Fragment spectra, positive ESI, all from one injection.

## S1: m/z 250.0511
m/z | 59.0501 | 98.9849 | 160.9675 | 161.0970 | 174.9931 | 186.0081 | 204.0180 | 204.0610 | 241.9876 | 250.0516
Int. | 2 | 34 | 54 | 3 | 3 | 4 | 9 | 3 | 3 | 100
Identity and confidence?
Reads as inorganic or metal-containing ion. Estimated probability 0.80. Observed at 9.4 min.

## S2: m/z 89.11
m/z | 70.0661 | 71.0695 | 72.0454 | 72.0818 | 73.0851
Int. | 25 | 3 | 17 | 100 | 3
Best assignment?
Fragments with one fitting formula: 72.0818 C4H10N+. Formula: undetermined. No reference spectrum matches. Observed at 9.4 min.

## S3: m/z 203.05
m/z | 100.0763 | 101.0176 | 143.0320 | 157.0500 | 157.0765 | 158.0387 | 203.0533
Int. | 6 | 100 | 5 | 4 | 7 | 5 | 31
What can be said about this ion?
Fragments with one fitting formula: 157.0765 C10H9N2+, 100.0763 C5H10NO+. Formula: undetermined. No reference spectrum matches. Observed at 9.4 min.

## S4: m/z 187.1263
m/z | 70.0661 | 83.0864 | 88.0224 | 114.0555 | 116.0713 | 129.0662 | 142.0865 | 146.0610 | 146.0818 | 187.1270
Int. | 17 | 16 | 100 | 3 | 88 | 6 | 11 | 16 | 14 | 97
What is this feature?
Fragments with one fitting formula: 83.0864 C6H11+, 70.0661 C4H8N+. Formula: undetermined. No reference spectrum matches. Observed at 9.4 min.

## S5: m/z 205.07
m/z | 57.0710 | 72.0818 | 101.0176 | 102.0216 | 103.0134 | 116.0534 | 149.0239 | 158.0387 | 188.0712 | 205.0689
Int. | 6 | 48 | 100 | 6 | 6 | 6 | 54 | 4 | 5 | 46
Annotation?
Fragments with one fitting formula: 57.0710 C4H9+. Formula: undetermined. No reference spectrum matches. Observed at 9.4 min.

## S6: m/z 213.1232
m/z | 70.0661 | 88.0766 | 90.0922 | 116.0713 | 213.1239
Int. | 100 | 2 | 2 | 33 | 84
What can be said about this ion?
Fragments with one fitting formula: 116.0713 C5H10NO2+, 70.0661 C4H8N+. Formula: undetermined. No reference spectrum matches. Observed at 9.5 min.

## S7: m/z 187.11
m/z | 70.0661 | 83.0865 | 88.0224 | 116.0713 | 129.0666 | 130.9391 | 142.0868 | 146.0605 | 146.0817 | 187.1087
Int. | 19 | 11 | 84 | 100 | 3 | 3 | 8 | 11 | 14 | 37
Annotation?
Fragments with one fitting formula: 146.0817 C6H12NO3+, 116.0713 C5H10NO2+, 70.0661 C4H8N+. Formula: undetermined. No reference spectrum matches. Observed at 9.5 min.

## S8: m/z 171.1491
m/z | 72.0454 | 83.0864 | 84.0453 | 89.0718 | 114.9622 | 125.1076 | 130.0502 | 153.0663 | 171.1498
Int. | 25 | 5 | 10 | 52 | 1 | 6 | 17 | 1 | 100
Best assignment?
Fragments with one fitting formula: 89.0718 C3H9N2O+, 84.0453 C4H6NO+, 72.0454 C3H6NO+. Formula: undetermined. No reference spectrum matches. Observed at 9.5 min.

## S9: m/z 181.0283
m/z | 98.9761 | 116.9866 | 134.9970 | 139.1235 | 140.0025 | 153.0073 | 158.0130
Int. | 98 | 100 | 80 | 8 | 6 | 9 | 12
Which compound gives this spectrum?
Reads as calcium adduct ion (CaC6H9N2O2+). Estimated probability 0.89. Observed at 9.5 min.

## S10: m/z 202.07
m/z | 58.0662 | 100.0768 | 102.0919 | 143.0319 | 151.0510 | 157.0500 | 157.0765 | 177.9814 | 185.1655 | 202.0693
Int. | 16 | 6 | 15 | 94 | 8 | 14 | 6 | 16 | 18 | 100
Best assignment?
Fragments with one fitting formula: 102.0919 C5H12NO+, 100.0768 C5H10NO+, 58.0662 C3H8N+. Formula: undetermined. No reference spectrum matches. Observed at 9.5 min.

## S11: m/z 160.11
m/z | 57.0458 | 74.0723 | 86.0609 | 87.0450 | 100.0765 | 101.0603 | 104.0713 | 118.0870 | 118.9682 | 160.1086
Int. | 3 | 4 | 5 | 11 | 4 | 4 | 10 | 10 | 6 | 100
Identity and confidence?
Fragments with one fitting formula: 118.0870 C5H12NO2+, 104.0713 C4H10NO2+, 87.0450 C4H7O2+. Formula: undetermined. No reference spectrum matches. Observed at 9.6 min.

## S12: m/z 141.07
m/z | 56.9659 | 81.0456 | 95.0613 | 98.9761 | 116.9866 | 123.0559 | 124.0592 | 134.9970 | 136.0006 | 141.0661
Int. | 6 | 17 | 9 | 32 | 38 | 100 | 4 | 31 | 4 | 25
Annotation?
Formula: undetermined. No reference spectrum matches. Observed at 9.6 min.

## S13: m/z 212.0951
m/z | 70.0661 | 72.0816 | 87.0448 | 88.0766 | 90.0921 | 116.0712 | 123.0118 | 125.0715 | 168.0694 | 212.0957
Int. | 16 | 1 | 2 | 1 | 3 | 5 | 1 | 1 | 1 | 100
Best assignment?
Fragments with one fitting formula: 90.0921 C4H12NO+, 88.0766 C4H10NO+, 70.0661 C4H8N+. Formula: undetermined. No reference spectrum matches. Observed at 9.6 min.

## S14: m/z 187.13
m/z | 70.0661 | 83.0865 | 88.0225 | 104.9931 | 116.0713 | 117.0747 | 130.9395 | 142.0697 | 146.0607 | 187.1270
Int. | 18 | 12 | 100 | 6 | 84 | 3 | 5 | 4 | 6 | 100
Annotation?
Formula: undetermined. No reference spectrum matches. Observed at 9.6 min.

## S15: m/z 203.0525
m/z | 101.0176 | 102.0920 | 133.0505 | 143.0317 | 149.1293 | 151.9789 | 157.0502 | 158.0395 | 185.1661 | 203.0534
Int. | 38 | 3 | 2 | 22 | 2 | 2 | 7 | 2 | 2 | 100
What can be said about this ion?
Formula: undetermined. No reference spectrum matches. Observed at 9.6 min.

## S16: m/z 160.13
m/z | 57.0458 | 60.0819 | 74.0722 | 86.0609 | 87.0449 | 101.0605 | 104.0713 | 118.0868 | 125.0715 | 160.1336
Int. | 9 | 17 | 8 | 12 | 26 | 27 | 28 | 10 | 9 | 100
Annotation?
Formula: undetermined. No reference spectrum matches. Observed at 9.6 min.

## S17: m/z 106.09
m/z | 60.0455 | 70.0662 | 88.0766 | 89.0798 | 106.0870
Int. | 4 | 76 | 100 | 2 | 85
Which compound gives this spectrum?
Formula: undetermined. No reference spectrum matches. Observed at 9.7 min.

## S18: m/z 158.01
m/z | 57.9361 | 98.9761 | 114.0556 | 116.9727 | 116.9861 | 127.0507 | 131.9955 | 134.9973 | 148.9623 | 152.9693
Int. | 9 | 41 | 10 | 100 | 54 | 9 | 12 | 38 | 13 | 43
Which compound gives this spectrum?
Reads as inorganic or metal-containing ion. Estimated probability 0.80. Observed at 9.7 min.

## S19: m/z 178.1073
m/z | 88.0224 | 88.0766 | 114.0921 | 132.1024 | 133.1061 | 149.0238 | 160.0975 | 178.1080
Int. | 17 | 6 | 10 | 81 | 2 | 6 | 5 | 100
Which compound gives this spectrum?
Fragments with one fitting formula: 114.0921 C6H12NO+, 88.0766 C4H10NO+. Formula: undetermined. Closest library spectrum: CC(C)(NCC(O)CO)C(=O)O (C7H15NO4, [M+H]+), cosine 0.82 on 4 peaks; too weak to name it. Observed at 9.7 min.

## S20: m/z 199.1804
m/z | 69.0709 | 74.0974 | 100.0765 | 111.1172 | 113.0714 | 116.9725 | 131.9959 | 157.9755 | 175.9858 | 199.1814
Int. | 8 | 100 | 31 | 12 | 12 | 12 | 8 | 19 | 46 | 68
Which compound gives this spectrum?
Fragments with one fitting formula: 111.1172 C8H15+, 100.0765 C5H10NO+, 74.0974 C4H12N+. Formula: undetermined. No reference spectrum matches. Observed at 9.7 min.

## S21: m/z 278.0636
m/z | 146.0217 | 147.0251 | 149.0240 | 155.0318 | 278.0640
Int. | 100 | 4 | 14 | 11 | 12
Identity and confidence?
Formula: undetermined. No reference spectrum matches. Observed at 9.7 min.

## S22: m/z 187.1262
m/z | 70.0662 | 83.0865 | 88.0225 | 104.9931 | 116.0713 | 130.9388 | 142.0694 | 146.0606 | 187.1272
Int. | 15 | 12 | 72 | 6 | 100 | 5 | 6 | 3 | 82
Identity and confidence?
Fragments with one fitting formula: 83.0865 C6H11+, 70.0662 C4H8N+. Formula: undetermined. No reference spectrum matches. Observed at 9.8 min.

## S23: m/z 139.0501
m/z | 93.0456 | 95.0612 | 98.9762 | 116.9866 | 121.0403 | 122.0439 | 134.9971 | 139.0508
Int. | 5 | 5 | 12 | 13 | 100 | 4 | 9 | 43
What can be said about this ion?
Formula: undetermined. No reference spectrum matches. Observed at 9.8 min.

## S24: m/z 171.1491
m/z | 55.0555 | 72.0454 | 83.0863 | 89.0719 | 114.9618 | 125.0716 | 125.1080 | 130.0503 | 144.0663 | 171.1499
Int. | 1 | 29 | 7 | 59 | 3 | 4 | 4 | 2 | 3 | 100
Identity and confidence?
Fragments with one fitting formula: 89.0719 C3H9N2O+, 83.0863 C6H11+, 72.0454 C3H6NO+. Formula: undetermined. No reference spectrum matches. Observed at 9.8 min.

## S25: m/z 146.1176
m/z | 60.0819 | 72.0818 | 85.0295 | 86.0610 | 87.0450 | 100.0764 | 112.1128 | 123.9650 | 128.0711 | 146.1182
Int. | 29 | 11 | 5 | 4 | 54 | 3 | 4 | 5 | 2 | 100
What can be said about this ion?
Fragments with one fitting formula: 87.0450 C4H7O2+, 72.0818 C4H10N+, 60.0819 C3H10N+. Formula: undetermined. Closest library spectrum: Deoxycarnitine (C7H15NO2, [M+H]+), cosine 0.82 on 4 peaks; too weak to name it. Observed at 9.8 min.

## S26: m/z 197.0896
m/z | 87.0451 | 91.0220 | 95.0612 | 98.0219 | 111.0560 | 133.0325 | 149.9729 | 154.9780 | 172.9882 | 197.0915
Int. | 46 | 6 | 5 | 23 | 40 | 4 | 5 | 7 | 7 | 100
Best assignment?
Fragments with one fitting formula: 87.0451 C4H7O2+. Formula: undetermined. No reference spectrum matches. Observed at 9.9 min.

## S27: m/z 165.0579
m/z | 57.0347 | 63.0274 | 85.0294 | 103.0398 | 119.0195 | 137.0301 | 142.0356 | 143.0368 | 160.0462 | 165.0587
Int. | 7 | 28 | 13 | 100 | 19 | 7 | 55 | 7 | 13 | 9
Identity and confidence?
Fragments with one fitting formula: 103.0398 C4H7O3+. Formula: undetermined. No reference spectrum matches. Observed at 9.9 min.

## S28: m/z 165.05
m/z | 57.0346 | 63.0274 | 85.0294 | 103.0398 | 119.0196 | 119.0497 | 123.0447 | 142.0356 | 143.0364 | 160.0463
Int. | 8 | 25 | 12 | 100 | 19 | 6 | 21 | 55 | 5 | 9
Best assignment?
Reads as magnesium adduct ion (MgC6H9N2O2+). Estimated probability 0.52. Observed at 9.9 min.

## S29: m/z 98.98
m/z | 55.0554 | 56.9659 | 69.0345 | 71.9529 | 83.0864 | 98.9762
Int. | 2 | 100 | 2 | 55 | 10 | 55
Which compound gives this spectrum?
Reads as inorganic or metal-containing ion. Estimated probability 0.80. Observed at 9.9 min.

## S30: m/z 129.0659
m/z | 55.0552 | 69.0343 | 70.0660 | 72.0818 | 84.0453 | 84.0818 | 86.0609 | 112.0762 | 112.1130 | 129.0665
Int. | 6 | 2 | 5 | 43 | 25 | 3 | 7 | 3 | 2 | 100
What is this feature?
Fragments with one fitting formula: 86.0609 C4H8NO+, 84.0453 C4H6NO+, 55.0552 C4H7+. Formula: undetermined. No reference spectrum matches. Observed at 9.9 min.

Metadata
Mass spectrometer: Q Exactive
Preparation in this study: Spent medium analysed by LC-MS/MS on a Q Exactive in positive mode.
Treatment: no bacteria (control)
Material: spent medium
Run type: medium control
Method: Q Exactive, positive mode, LC-MS/MS
Study: Avena isolates exudates uptake
